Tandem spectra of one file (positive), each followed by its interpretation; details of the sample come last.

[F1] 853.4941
85.0286,878 C4H5O2+; 97.0286,460 C5H5O2+; 109.0286,743 C6H5O2+; 115.0391,153 C5H7O3+; 127.0391,858 C6H7O3+; 157.0501,203 C7H9O4+; 175.0603,999 C7H11O5+; 187.0599,202 C8H11O5+; 205.0709,679 C8H13O6+; 353.2015,280
Best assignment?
Tentative composition C45H73O15+. A better scan would help confirm this. Retention time: 4.7 min.

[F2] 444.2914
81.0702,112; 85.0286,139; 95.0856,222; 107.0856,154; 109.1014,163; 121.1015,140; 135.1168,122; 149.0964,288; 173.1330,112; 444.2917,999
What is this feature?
By mass alone: 173.1330 C13H17+, 135.1168 C10H15+, 121.1015 C9H13+, 109.1014 C8H13+, 107.0856 C8H11+, 95.0856 C7H11+, 85.0286 C4H5O2+, 81.0702 C6H9+. Ranked ion formulas (unconfirmed): C30H38NO2+ 0.30. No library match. Retention time: 4.6 min.

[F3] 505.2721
76.0219,495 C2H6NS+; 79.0545,173 C6H7+; 81.0702,185 C6H9+; 91.0544,196 C7H7+; 93.0700,195 C7H9+; 116.0166,252 C4H6NOS+; 117.0700,184 C9H9+; 144.0116,200 C5H6NO2S+; 162.0222,999 C5H8NO3S+; 179.0487,773
Which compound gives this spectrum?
Tentative composition C27H41N2O5S+. Retention time: 4.8 min.

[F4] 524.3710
81.0701,104 C6H9+; 84.0810,999 C5H10N+; 88.0396,122 C3H6NO2+; 130.0864,453 C6H12NO2+; 147.1129,611 C6H15N2O2+; 150.0586,113; 184.0757,118 C12H10NO+; 199.1080,171 C9H15N2O3+; 262.1396,204 C10H20N3O5+; 524.3764,197
Annotation?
C28H50N3O6+; most likely C28H49N3O6 as [M+H]+. No structure assigned. Retention time: 4.9 min.

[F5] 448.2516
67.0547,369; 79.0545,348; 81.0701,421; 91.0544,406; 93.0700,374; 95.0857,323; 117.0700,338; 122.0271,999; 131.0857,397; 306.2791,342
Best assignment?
By mass alone: 131.0857 C10H11+, 117.0700 C9H9+, 95.0857 C7H11+, 93.0700 C7H9+, 91.0544 C7H7+, 81.0701 C6H9+, 79.0545 C6H7+, 67.0547 C5H7+. Ranked ion formulas (unconfirmed): C25H38NO4S+ 0.47. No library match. Retention time: 4.9 min.

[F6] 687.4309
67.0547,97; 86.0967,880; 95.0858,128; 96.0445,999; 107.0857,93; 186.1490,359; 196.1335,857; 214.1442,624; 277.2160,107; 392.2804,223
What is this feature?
By mass alone: 107.0857 C8H11+, 95.0858 C7H11+, 86.0967 C5H12N+, 67.0547 C5H7+. No formula scored well. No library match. Retention time: 5.1 min.

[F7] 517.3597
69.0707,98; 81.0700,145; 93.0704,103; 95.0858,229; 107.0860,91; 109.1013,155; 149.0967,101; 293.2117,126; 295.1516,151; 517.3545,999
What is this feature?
By mass alone: 109.1013 C8H13+, 107.0860 C8H11+, 95.0858 C7H11+, 93.0704 C7H9+, 81.0700 C6H9+, 69.0707 C5H9+. No formula scored well. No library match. Retention time: 5.0 min.

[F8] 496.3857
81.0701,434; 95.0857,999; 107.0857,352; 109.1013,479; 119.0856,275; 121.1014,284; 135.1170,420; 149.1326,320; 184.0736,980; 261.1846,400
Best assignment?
By mass alone: 149.1326 C11H17+, 135.1170 C10H15+, 121.1014 C9H13+, 119.0856 C9H11+, 109.1013 C8H13+, 107.0857 C8H11+, 95.0857 C7H11+, 81.0701 C6H9+. No formula scored well. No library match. Retention time: 5.1 min.

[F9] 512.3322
81.0701,232 C6H9+; 95.0856,326 C7H11+; 107.0853,177 C8H11+; 109.1013,253 C8H13+; 121.1015,135 C9H13+; 159.1169,143 C12H15+; 447.2408,259; 448.2461,155; 465.2527,202; 512.3355,999 precursor
Which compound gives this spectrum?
Tentative composition C29H47NNaO5+. Another ion of the same compound would help confirm this. Retention time: 4.7 min.

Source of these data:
Source: Mus musculus
Acquired on: Q Exactive
Sample: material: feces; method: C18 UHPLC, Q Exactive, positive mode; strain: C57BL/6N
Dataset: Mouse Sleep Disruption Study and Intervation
